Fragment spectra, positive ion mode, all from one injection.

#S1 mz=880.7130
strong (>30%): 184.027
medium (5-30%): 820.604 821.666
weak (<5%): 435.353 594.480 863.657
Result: Best ion formula, uncertain: C52H99NO7P+. RT 1480 s.

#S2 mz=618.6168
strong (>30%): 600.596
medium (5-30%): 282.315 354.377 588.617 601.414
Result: Composition C41H80NO2+; not identified further. A better scan would help confirm this. Some main peaks are unassigned, so the spectrum may be mixed. RT 1484 s.

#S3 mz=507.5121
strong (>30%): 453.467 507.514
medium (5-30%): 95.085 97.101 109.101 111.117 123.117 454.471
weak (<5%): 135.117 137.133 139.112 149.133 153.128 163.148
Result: Best ion formula, uncertain: C34H67O2+. (p = 0.52). RT 1498 s.
Peak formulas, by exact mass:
m/z 95.085 C7H11+
m/z 97.101 C7H13+
m/z 109.101 C8H13+
m/z 111.117 C8H15+
m/z 123.117 C9H15+
m/z 135.117 C10H15+
m/z 137.133 C10H17+
m/z 139.112 C9H15O+
m/z 149.133 C11H17+
m/z 153.128 C10H17O+
m/z 163.148 C12H19+
m/z 453.467 C30H61O2+ (loss of C4H6)
m/z 507.514 precursor

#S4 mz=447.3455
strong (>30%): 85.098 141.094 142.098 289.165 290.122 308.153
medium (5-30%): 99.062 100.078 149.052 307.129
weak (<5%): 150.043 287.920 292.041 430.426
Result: Best ion formula, uncertain: C28H47O4+. A better scan would help confirm this. Some main peaks are unassigned, so the spectrum may be mixed. RT 1519 s.

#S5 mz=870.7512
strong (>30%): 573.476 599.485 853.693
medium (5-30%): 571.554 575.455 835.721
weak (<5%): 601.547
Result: Best ion formula, uncertain: C55H100NO6+. Some main peaks are unassigned, so the spectrum may be mixed. RT 1598 s.

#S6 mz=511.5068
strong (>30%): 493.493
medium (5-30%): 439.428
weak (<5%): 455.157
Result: Best ion formula, uncertain: C33H67O3+. A better scan would help confirm this. RT 1476 s.

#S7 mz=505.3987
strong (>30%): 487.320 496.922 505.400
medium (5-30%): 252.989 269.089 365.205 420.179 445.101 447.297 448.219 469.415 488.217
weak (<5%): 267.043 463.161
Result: Best ion formula, uncertain: C30H53N2O4+. A better scan would help confirm this. RT 1522 s.

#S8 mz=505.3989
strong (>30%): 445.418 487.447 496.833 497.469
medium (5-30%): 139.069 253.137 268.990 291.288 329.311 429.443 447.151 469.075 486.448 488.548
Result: Best ion formula, uncertain: C30H53N2O4+. A better scan would help confirm this. RT 1494 s.

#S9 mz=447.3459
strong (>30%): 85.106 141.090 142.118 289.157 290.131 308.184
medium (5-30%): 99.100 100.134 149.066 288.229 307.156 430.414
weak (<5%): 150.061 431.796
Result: Best ion formula, uncertain: C28H47O4+. A better scan would help confirm this. Some main peaks are unassigned, so the spectrum may be mixed. RT 1493 s.

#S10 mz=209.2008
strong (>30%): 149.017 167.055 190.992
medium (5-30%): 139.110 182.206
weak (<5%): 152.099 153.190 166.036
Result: Composition C13H25N2+; not identified further. A better scan would help confirm this. Some main peaks are unassigned, so the spectrum may be mixed. RT 1531 s.

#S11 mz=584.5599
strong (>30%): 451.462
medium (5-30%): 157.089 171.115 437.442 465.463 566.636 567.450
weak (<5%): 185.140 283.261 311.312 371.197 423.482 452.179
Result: Best ion formula, uncertain: C36H74NO4+. A better scan would help confirm this. RT 1524 s.

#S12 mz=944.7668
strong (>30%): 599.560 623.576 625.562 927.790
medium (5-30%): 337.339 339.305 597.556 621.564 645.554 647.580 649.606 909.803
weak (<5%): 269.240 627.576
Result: Composition C61H102NO6+; not identified further. A better scan would help confirm this. (p = 0.92). RT 1589 s.
Peak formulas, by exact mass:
m/z 339.305 C25H39+
m/z 599.560 C37H75O5+
m/z 623.576 C43H75O2+

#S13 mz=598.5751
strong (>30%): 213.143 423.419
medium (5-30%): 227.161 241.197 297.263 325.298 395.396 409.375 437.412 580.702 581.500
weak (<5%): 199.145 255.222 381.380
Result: Best ion formula, uncertain: C37H76NO4+. RT 1537 s.

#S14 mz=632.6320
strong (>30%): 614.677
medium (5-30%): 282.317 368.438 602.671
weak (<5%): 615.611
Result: Reads as inorganic or metal-containing ion. (p = 0.80). RT 1508 s.

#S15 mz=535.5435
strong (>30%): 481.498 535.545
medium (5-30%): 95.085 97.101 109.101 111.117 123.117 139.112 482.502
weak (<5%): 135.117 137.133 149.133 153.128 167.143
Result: Best ion formula, uncertain: C36H71O2+. A better scan would help confirm this. (p = 0.82). RT 1547 s.
Peak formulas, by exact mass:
m/z 95.085 C7H11+
m/z 97.101 C7H13+
m/z 109.101 C8H13+
m/z 111.117 C8H15+
m/z 123.117 C9H15+
m/z 135.117 C10H15+
m/z 137.133 C10H17+
m/z 139.112 C9H15O+
m/z 149.133 C11H17+
m/z 153.128 C10H17O+
m/z 167.143 C11H19O+
m/z 481.498 C32H65O2+ (loss of C4H6)
m/z 535.545 precursor
Ranked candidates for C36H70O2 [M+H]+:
octadecyl octadec-10-enoate, CCCCCCCC=CCCCCCCCCC(=O)OCCCCCCCCCCCCCCCCCC: 4%
tetradecyl (Z)-docos-13-enoate, CCCCCCCCC=CCCCCCCCCCCCC(=O)OCCCCCCCCCCCCCC: 3%
[(Z)-docos-13-enyl] tetradecanoate, CCCCCCCCC=CCCCCCCCCCCCCOC(=O)CCCCCCCCCCCCC: 3%
other: 90%

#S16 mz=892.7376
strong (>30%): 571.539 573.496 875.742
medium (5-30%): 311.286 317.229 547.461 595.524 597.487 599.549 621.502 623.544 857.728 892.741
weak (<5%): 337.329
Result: Best ion formula, uncertain: C57H98NO6+. A better scan would help confirm this. RT 1566 s.

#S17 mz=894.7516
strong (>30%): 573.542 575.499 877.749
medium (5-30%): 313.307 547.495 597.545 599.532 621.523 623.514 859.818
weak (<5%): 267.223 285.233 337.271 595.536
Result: Composition C57H100NO6+; not identified further. RT 1598 s.

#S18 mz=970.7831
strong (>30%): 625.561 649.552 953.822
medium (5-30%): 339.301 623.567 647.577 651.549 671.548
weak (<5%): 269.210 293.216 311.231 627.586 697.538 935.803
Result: Composition C63H104NO6+; not identified further. RT 1601 s.

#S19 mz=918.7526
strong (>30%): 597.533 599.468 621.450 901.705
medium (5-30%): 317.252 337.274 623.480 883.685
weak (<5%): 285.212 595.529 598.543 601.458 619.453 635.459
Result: Best ion formula, uncertain: C59H100NO6+. (p = 0.82). RT 1568 s.
Peak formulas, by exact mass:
m/z 337.274 C21H37O3+
m/z 599.468 C38H63O5+
m/z 621.450 C40H61O5+

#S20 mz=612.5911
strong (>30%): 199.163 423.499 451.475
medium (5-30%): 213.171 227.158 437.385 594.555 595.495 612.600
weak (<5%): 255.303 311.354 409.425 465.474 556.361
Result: Best ion formula, uncertain: C38H78NO4+. RT 1561 s.

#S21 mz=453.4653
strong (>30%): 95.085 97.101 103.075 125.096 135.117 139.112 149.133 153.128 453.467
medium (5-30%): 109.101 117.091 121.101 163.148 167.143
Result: Best ion formula, uncertain: C30H61O2+. (p = 0.81). RT 1499 s.
Peak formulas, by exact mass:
m/z 95.085 C7H11+
m/z 97.101 C7H13+
m/z 103.075 C5H11O2+
m/z 109.101 C8H13+
m/z 117.091 C6H13O2+
m/z 121.101 C9H13+
m/z 125.096 C8H13O+
m/z 135.117 C10H15+
m/z 139.112 C9H15O+
m/z 149.133 C11H17+
m/z 153.128 C10H17O+
m/z 163.148 C12H19+
m/z 167.143 C11H19O+
m/z 453.467 precursor

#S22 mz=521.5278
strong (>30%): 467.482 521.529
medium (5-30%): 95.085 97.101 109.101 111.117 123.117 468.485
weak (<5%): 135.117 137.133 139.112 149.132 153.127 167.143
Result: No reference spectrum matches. Tentative formulas, best first: C35H69O2+ 0.88. If C35H69O2+: peaks explained: 467.482 C31H63O2+, 167.143 C11H19O+, 153.127 C10H17O+, 149.132 C11H17+, 139.112 C9H15O+, 137.133 C10H17+, 135.117 C10H15+, 123.117 C9H15+, 111.117 C8H15+, 109.101 C8H13+, 97.101 C7H13+, 95.085 C7H11+. RT 1528 s.

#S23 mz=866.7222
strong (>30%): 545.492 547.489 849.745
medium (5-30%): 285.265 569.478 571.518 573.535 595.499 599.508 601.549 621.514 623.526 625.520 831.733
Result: Best ion formula, uncertain: C55H96NO6+. (p = 0.82). RT 1563 s.
Peak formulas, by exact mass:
m/z 545.492 C36H65O3+
m/z 547.489 C39H63O+
m/z 569.478 C34H65O6+
m/z 623.526 C38H71O6+
m/z 625.520 C41H69O4+

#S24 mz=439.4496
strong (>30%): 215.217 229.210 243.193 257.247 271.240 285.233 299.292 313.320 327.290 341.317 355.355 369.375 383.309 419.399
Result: Composition C29H59O2+; not identified further. A better scan would help confirm this. Some main peaks are unassigned, so the spectrum may be mixed. RT 1477 s.

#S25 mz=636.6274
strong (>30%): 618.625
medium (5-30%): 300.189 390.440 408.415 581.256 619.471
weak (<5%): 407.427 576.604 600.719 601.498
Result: Best ion formula, uncertain: C41H82NO3+. RT 1488 s.

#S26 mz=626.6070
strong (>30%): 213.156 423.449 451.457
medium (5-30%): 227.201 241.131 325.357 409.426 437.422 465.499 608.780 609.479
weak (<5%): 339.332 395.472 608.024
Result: Composition C39H80NO4+; not identified further. A better scan would help confirm this. RT 1581 s.

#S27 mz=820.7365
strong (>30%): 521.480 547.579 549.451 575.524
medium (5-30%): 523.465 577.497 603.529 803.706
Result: Best ion formula, uncertain: C51H98NO6+. (p = 0.79). RT 1620 s.
Peak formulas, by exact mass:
m/z 547.579 C38H75O+
m/z 549.451 C34H61O5+
m/z 575.524 C34H71O6+

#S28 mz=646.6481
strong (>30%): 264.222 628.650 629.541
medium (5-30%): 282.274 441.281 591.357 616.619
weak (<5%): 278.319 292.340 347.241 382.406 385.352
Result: Composition C43H84NO2+; not identified further. A better scan would help confirm this. Some main peaks are unassigned, so the spectrum may be mixed. RT 1538 s.

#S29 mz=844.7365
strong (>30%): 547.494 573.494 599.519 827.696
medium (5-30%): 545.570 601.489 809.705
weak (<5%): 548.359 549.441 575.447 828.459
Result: Composition C53H98NO6+; not identified further. A better scan would help confirm this. RT 1594 s.

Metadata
Organism or sample type: Homo sapiens
Material: plasma
Method: LC-MS positive mode, Orbitrap Velos, CSH column
Extract: modified Folch chloroform/methanol
Dataset: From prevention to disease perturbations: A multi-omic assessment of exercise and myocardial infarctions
